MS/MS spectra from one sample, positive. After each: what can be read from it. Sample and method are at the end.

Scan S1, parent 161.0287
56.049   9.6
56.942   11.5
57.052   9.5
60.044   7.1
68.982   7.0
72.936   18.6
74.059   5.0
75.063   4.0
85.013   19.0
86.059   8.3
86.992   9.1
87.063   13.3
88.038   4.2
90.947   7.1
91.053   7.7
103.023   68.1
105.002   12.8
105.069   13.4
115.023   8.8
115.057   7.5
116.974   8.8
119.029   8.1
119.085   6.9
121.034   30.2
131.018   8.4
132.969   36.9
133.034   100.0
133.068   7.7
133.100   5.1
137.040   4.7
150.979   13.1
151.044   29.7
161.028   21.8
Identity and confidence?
Precursor loses CO to 133.034. Eluted at 1.2 min.

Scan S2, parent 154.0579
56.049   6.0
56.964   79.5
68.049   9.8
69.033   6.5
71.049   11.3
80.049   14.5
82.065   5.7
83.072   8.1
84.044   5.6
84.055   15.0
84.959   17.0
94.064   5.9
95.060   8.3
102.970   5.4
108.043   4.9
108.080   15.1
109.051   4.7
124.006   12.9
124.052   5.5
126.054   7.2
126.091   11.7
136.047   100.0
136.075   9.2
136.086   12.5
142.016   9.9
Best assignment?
Ion formula C4H9N3NaO2+; adduct and structure open. A better scan would help confirm this. Eluted at 1.2 min.

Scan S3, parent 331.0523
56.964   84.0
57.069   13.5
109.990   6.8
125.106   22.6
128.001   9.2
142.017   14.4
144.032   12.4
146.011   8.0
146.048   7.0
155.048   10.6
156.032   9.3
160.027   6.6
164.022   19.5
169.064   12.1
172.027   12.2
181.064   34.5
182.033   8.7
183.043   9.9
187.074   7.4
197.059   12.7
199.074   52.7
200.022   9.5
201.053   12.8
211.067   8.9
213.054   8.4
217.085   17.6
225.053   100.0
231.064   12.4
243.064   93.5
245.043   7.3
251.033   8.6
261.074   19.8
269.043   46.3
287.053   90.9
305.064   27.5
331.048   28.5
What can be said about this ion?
Ion formula C10H16KN2O8+; adduct and structure open. Another ion of the same compound would help confirm this. Eluted at 1.2 min.

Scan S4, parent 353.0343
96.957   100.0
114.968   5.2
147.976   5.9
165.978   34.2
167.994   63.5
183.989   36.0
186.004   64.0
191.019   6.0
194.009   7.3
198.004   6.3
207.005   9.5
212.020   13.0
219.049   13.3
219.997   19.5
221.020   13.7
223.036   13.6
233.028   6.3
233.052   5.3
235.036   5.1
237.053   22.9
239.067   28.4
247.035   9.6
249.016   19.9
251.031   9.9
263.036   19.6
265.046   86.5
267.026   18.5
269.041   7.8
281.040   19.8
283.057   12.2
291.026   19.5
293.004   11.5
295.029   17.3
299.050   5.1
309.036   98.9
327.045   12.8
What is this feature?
Reads as metal adduct ion. Confidence 0.65. Eluted at 1.2 min.

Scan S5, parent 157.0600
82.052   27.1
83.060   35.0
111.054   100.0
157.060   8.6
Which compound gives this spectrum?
Likely O=C(O)C(O)Cc1c[nH]cn1 (C6H8N2O3, [M+H]+). Confidence 0.81. Eluted at 1.2 min.
Peak assignments: 83.060: C4H7N2+ (*Cc1c[nH]cn1); 111.054: C5H7N2O+; 157.060: C6H9N2O3+ (precursor)
Candidates for C6H8N2O3 [M+H]+, with the chance of each: 81% O=C(O)C(O)Cc1c[nH]cn1; 19% not listed

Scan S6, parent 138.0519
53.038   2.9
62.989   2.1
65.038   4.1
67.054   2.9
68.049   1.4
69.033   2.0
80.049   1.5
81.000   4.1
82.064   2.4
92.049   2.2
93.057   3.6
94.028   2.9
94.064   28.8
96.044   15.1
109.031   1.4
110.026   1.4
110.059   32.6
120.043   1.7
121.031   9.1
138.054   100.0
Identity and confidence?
Small ions: 96.044 C5H6NO+, 94.028 C5H4NO+, 82.064 C5H8N+, 69.033 C4H5O+, 67.054 C5H7+, 53.038 C4H5+. Eluted at 1.2 min.

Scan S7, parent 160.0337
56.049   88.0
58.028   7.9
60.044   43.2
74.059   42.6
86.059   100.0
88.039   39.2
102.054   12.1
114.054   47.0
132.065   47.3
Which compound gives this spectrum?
Small ions: 88.039 C3H6NO2+, 60.044 C2H6NO+, 58.028 C2H4NO+. Eluted at 1.2 min.

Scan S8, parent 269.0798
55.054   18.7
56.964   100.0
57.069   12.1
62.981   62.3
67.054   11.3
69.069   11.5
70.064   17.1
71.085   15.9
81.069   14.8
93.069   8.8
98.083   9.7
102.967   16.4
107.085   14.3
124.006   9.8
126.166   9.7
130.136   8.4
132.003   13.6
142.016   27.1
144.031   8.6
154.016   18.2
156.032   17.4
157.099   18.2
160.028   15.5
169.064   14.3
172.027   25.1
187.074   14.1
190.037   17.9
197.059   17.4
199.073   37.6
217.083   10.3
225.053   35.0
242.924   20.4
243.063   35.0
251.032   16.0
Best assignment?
Reads as calcium adduct ion (CaC10H17N2O4+). Confidence 0.51. Eluted at 1.2 min.

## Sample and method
Organism: Homo sapiens
Instrument: Orbitrap Fusion Lumos
Group: suite 3 material A
Material: plasma (NIST RM 8231 suite)
Extract: cold ethanol protein precipitation
Method: C18 HSS T3, positive mode
Title: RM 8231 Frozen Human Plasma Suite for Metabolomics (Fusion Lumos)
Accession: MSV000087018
